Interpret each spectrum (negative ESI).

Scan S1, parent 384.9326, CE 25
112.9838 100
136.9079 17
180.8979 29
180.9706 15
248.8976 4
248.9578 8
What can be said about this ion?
Likely inorganic or metal-containing ion. It comes off at 16.7 min.

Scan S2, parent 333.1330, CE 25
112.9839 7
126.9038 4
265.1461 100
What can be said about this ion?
Ion formula probably C13H26NaO6S-. This ion alone may not settle the call. It comes off at 16.8 min.
Fragment ions: m/z 112.9839 C2H2NaO4- | m/z 265.1461 C12H25O4S-

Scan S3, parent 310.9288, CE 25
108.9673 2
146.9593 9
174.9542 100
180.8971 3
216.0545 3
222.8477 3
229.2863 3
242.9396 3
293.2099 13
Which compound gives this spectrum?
Likely inorganic or metal-containing ion. The spectrum may be mixed. It comes off at 16.8 min.

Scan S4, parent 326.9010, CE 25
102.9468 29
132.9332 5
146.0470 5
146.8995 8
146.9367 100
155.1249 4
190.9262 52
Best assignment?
Likely inorganic or metal-containing ion. It comes off at 16.8 min.

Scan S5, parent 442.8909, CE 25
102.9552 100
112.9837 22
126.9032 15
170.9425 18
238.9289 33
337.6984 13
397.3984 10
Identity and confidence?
Likely inorganic or metal-containing ion. It comes off at 16.7 min.

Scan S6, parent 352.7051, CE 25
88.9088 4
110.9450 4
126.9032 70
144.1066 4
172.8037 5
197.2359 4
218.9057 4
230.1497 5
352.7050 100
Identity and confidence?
Likely inorganic or metal-containing ion. It comes off at 16.8 min.

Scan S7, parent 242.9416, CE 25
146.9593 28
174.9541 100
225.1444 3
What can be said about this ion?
Likely inorganic or metal-containing ion. This scan alone may not settle the call. It comes off at 16.7 min.

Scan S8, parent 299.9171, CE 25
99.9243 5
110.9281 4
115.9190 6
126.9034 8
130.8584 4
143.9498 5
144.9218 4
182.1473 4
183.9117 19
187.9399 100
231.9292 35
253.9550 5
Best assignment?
Likely inorganic or metal-containing ion. It comes off at 16.8 min.

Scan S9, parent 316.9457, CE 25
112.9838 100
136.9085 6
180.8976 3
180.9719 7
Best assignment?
Likely inorganic or metal-containing ion. The spectrum may be mixed. It comes off at 16.8 min.

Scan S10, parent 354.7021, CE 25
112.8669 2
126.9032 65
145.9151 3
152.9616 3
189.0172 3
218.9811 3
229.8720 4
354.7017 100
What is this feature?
Likely inorganic or metal-containing ion. It comes off at 16.7 min.

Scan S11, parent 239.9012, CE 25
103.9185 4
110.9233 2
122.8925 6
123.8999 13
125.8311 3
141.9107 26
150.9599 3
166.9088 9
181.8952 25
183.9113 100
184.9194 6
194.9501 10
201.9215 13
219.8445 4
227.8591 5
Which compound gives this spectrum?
Likely inorganic or metal-containing ion. It comes off at 16.7 min.

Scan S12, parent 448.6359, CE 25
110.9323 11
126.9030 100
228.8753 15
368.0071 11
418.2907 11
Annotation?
Likely inorganic or metal-containing ion. It comes off at 16.7 min.

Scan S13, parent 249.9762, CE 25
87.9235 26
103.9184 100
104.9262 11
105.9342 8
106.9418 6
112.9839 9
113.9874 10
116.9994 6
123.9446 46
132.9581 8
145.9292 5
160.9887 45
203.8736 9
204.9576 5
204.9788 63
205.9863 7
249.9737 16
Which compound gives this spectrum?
Likely inorganic or metal-containing ion. It comes off at 16.7 min.

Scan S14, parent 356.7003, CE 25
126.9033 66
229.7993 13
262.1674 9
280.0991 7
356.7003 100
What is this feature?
Likely inorganic or metal-containing ion. It comes off at 16.7 min.

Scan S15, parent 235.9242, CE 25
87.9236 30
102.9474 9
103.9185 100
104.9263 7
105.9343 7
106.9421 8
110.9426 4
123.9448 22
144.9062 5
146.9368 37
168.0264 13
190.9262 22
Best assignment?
Likely inorganic or metal-containing ion. It comes off at 16.7 min.

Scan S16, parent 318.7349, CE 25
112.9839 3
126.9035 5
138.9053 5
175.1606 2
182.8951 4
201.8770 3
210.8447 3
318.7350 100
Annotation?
Likely inorganic or metal-containing ion. It comes off at 16.7 min.

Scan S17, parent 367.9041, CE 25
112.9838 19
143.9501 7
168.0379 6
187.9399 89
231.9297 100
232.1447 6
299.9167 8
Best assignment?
Likely inorganic or metal-containing ion. It comes off at 16.7 min.

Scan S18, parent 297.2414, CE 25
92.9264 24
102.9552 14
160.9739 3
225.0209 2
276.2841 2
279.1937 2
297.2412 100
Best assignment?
Likely inorganic or metal-containing ion. It comes off at 16.7 min.

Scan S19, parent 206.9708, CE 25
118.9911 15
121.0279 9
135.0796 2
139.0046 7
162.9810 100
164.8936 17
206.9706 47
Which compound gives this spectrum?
Likely inorganic or metal-containing ion. This scan alone may not settle the call. It comes off at 16.7 min.

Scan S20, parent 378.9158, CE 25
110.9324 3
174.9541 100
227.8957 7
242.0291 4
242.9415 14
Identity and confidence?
Likely inorganic or metal-containing ion. It comes off at 16.7 min.

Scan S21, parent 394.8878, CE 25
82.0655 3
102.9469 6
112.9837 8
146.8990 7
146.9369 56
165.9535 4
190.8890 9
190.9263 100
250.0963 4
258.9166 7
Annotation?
Likely inorganic or metal-containing ion. It comes off at 16.7 min.

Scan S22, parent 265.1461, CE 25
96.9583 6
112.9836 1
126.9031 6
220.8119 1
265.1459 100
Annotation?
Likely inorganic or metal-containing ion. It comes off at 16.7 min.

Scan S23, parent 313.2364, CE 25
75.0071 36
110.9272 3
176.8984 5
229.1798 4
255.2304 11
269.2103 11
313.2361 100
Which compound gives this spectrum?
C18H33O4-; most likely C18H34O4 as [M-H]-. No structure assigned. It comes off at 16.8 min.

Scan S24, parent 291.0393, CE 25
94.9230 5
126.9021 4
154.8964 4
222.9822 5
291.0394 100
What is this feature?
Likely inorganic or metal-containing ion. It comes off at 16.7 min.

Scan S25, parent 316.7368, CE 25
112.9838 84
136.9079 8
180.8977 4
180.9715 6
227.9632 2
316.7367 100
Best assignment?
Likely inorganic or metal-containing ion. The spectrum may be mixed. It comes off at 16.7 min.

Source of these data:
Sample origin: Mus musculus
Instrument: Thermo Q Exactive Plus Orbitrap
Genotype: wild type
Method: negative mode, reversed phase C18
Treatment: high-fat diet
Material: liver
Time: 16 weeks
Sample: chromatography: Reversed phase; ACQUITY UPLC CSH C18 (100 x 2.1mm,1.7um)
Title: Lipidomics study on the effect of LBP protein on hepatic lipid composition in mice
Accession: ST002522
